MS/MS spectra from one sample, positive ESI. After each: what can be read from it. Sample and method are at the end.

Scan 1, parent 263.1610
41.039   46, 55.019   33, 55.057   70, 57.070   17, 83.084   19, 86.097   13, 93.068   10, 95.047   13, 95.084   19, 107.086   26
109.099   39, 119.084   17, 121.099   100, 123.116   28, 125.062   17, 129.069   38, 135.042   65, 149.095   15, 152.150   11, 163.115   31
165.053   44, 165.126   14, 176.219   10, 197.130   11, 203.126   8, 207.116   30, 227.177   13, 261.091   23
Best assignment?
Fragments with one fitting formula: 123.116 C9H15+, 57.070 C4H9+, 41.039 C3H5+.

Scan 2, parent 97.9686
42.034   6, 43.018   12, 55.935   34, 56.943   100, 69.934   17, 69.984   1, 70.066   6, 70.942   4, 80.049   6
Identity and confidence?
Likely inorganic or metal-containing ion. Confidence 0.80.

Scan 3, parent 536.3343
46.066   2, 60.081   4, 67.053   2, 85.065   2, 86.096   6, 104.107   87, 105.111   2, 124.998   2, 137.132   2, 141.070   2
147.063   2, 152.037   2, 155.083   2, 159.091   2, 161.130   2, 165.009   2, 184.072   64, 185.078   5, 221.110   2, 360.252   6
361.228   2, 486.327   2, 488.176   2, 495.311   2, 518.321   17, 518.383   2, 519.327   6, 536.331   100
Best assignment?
Tentatively the lipid LPC 18:2;O (C26H50NO8P, [M+H]+). Confidence 0.91.
Peak assignments: 60.081: C3H10N+; 86.096: C5H12N+; 104.107: C5H14NO+; 184.072: C5H15NO4P+; 536.331: C26H51NO8P+ precursor

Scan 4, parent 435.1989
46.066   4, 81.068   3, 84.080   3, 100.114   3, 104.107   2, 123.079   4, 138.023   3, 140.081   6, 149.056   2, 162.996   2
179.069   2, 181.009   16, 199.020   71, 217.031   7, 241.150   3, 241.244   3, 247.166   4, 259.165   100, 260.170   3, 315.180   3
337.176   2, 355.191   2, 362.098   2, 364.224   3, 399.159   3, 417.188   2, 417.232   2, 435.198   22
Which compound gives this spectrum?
Composition C21H32NaO8+; not identified further. This ion alone may not settle the call.

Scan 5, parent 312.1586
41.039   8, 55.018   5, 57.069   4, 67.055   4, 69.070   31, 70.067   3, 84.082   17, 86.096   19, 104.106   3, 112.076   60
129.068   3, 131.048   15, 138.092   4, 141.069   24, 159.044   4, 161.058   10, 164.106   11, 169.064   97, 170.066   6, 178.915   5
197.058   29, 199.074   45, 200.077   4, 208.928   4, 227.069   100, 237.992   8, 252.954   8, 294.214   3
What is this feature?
Likely Piperettine, O=C(C=CC=CC=Cc1ccc2c(c1)OCO2)N1CCCCC1 (C19H21NO3, [M+H]+). Likely class: Benzodioxoles. Confidence 0.70.
Candidates for C19H21NO3 [M+H]+, with the chance of each: 70% Piperettine, O=C(C=CC=CC=Cc1ccc2c(c1)OCO2)N1CCCCC1; 30% other
Peak assignments: 41.039: C3H5+; 55.018: C3H3O+; 69.070: C5H9+; 84.082: C5H10N+ tetrahydropyridinium (piperidine type); 86.096: C5H12N+ (*N1CCCCC1); 112.076: C6H10NO+ (*C(=O)N1CCCCC1); 131.048: C9H7O+; 141.069: C11H9+; 159.044: C10H7O2+; 164.106: C10H14NO+ (*C=CC=CC(=O)N1CCCCC1); 169.064: C12H9O+; 199.074: C13H11O2+ (*C=CC=CC=Cc1ccc2c(c1)OCO2); 227.069: C14H11O3+ (*C(=O)C=CC=CC=Cc1ccc2c(c1)OCO2)

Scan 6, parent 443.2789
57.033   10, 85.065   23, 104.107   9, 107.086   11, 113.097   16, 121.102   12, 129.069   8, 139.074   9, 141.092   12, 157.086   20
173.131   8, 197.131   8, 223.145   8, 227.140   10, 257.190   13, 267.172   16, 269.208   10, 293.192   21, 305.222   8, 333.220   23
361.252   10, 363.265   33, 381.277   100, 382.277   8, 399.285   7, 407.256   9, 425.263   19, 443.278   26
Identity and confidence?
Best ion formula, uncertain: C27H39O5+. Confidence 0.82.
Peak assignments: 57.033: C3H5O+; 85.065: C5H9O+; 107.086: C8H11+; 113.097: C7H13O+; 129.069: C10H9+; 157.086: C8H13O3+; 197.131: C15H17+; 257.190: C18H25O+; 333.220: C24H29O+; 361.252: C26H33O+ (loss of CH6O4); 381.277: C26H37O2+ (loss of CH2O3); 407.256: C27H35O3+ (loss of 2 H2O); 443.278: C27H39O5+ precursor

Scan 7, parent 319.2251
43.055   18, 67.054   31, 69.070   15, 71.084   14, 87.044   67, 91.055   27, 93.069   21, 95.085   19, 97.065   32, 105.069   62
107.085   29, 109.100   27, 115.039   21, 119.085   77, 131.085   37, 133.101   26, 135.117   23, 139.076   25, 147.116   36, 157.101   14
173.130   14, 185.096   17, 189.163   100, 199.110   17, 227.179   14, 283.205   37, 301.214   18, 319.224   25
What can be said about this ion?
Ion C20H31O3+, likely [M+H]+ of C20H30O3; structure open. Confidence 0.71.
Peak assignments: 43.055: C3H7+; 67.054: C5H7+; 69.070: C5H9+; 87.044: C4H7O2+; 91.055: C7H7+; 93.069: C7H9+; 95.085: C7H11+; 97.065: C6H9O+; 105.069: C8H9+; 107.085: C8H11+; 109.100: C8H13+; 115.039: C5H7O3+; 119.085: C9H11+; 131.085: C10H11+; 133.101: C10H13+; 135.117: C10H15+; 147.116: C11H15+; 157.101: C12H13+; 189.163: C14H21+; 227.179: C17H23+ (loss of C3H8O3); 283.205: C20H27O+ (loss of 2 H2O); 319.224: C20H31O3+ precursor

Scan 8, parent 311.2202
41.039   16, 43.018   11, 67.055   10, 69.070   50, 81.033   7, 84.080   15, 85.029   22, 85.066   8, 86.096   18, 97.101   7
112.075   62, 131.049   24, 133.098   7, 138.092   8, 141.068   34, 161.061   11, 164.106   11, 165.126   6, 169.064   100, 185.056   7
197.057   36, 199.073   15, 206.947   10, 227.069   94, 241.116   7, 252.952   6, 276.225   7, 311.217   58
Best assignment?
Fragments with one fitting formula: 97.101 C7H13+, 86.096 C5H12N+, 85.029 C4H5O2+, 84.080 C5H10N+, 81.033 C5H5O+, 69.070 C5H9+, 43.018 C2H3O+, 41.039 C3H5+. Often a marker: 86.096 (leucine or isoleucine immonium), 84.080 (lysine or pipecolate immonium); isomers are possible.

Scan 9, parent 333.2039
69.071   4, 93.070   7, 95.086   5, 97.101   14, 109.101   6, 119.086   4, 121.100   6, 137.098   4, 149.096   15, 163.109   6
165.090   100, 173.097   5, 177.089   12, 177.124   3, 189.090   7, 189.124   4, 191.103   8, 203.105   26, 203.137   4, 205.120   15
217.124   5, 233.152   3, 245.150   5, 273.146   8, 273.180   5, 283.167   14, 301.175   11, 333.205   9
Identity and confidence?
Fragments with one fitting formula: 149.096 C10H13O+, 109.101 C8H13+, 97.101 C7H13+, 95.086 C7H11+, 93.070 C7H9+.

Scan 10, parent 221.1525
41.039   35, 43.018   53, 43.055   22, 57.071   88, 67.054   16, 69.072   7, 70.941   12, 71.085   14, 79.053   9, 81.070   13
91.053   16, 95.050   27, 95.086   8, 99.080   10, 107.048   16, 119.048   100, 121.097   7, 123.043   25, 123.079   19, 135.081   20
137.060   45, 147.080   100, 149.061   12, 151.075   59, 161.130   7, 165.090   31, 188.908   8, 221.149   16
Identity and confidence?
Best ion formula, uncertain: C14H21O2+. Confidence 0.51.
Peak assignments: 41.039: C3H5+; 43.018: C2H3O+; 43.055: C3H7+; 67.054: C5H7+; 71.085: C5H11+; 79.053: C6H7+; 81.070: C6H9+; 95.050: C6H7O+; 95.086: C7H11+; 99.080: C6H11O+; 119.048: C8H7O+; 123.043: C7H7O2+ (loss of C7H14); 135.081: C9H11O+ (loss of C5H10O); 137.060: C8H9O2+ (loss of C6H12); 147.080: C10H11O+ (loss of C4H10O); 151.075: C9H11O2+ (loss of C5H10); 165.090: C10H13O2+ (loss of C4H8)

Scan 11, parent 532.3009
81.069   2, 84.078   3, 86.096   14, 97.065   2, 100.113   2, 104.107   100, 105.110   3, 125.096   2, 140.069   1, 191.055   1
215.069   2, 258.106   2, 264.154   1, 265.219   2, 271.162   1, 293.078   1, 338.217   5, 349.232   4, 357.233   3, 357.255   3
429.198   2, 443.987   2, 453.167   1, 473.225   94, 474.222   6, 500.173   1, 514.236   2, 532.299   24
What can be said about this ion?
Ion C24H48NNaO8P+, likely [M+Na]+ of C24H48NO8P; structure open. Likely class: Glycerophospholipids. Confidence 0.90.
Peak assignments: 86.096: C5H12N+; 104.107: C5H14NO+; 473.225: C21H39NaO8P+ (loss of C3H9N); 474.222: C20H38NNaO8P+ (loss of C4H10); 532.299: C24H48NNaO8P+ precursor

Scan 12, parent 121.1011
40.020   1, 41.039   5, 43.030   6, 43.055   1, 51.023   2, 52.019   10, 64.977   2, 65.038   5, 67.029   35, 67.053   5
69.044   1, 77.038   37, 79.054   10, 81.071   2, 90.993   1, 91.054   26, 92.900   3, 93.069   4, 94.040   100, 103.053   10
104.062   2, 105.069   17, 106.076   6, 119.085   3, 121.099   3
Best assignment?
Composition C9H13+; not identified further.

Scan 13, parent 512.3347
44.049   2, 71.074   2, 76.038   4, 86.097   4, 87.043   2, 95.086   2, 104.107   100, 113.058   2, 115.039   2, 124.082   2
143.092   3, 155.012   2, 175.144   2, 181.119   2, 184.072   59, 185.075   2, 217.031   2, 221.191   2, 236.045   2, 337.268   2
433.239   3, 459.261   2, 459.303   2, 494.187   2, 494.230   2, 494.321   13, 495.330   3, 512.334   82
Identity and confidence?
Tentatively the lipid LPC 16:0;O (C24H50NO8P, [M+H]+). Confidence 0.95.
Peak assignments: 104.107: C5H14NO+; 184.072: C5H15NO4P+; 512.334: C24H51NO8P+ precursor

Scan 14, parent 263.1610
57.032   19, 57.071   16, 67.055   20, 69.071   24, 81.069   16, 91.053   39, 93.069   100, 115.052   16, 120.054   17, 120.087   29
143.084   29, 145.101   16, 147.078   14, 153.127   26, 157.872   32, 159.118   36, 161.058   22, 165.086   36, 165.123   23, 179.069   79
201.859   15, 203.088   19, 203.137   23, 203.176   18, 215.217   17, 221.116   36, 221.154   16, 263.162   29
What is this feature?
Fragments with one fitting formula: 165.123 C6H17N2O3+, 153.127 C10H17O+, 93.069 C7H9+, 67.055 C5H7+.

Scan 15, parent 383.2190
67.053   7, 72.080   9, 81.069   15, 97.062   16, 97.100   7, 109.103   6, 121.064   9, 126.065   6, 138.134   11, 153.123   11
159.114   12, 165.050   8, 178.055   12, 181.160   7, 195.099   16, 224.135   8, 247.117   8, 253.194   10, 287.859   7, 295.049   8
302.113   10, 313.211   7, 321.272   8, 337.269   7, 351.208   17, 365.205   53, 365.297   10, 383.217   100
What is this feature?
Best ion formula, uncertain: C22H32NaO4+.

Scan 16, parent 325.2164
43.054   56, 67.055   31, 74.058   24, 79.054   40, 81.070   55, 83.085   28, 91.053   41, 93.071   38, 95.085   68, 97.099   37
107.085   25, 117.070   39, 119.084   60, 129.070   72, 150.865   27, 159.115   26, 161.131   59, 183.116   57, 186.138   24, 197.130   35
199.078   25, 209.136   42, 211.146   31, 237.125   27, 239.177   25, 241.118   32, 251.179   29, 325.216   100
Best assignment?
Best ion formula, uncertain: C22H29O2+. Confidence 0.86.
Peak assignments: 43.054: C3H7+; 67.055: C5H7+; 79.054: C6H7+; 81.070: C6H9+; 83.085: C6H11+; 95.085: C7H11+; 107.085: C8H11+; 117.070: C9H9+; 119.084: C9H11+; 129.070: C10H9+; 161.131: C12H17+; 183.116: C14H15+; 251.179: C19H23+ (loss of C3H6O2); 325.216: C22H29O2+ precursor

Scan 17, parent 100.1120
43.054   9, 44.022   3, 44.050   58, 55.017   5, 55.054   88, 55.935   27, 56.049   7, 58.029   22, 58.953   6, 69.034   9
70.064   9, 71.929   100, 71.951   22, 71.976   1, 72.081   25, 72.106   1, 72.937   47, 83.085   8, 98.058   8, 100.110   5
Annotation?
Ion C6H14N+, likely [M+H]+ of C6H13N; structure open. Much of the strong signal is not assigned to this ion.

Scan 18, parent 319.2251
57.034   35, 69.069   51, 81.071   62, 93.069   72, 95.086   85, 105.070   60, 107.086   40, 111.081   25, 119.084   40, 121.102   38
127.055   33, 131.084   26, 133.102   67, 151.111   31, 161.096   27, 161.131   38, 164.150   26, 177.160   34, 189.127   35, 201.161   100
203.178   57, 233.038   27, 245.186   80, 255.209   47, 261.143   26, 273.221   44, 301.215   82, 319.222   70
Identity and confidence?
Neutral losses: H2O to 301.215, CH2O2 + H2O to 255.209. Fragments with one fitting formula: 161.131 C12H17+, 151.111 C10H15O+, 107.086 C8H11+, 105.070 C8H9+, 93.069 C7H9+, 69.069 C5H9+, 57.034 C3H5O+.

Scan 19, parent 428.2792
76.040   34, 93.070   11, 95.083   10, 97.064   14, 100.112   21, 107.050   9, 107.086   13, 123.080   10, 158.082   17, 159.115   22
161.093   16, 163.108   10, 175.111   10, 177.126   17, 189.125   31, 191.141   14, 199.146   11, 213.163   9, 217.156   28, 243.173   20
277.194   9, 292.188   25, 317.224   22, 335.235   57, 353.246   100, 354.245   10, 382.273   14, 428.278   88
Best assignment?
Best ion formula, uncertain: C26H38NO4+. Likely class: Steroids and steroid derivatives. Confidence 0.82.
Peak assignments: 76.040: C2H6NO2+; 93.070: C7H9+; 100.112: C6H14N+; 107.050: C7H7O+; 107.086: C8H11+; 123.080: C8H11O+; 158.082: C7H12NO3+; 175.111: C12H15O+; 177.126: C12H17O+; 213.163: C16H21+; 277.194: C21H25+; 335.235: C24H31O+ (loss of C2H7NO3); 353.246: C24H33O2+ (loss of C2H5NO2); 382.273: C25H36NO2+ (loss of CH2O2); 428.278: C26H38NO4+ precursor

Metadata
Source: Homo sapiens
Mass spectrometer: 6545 Q-TOF LC/MS
Dataset: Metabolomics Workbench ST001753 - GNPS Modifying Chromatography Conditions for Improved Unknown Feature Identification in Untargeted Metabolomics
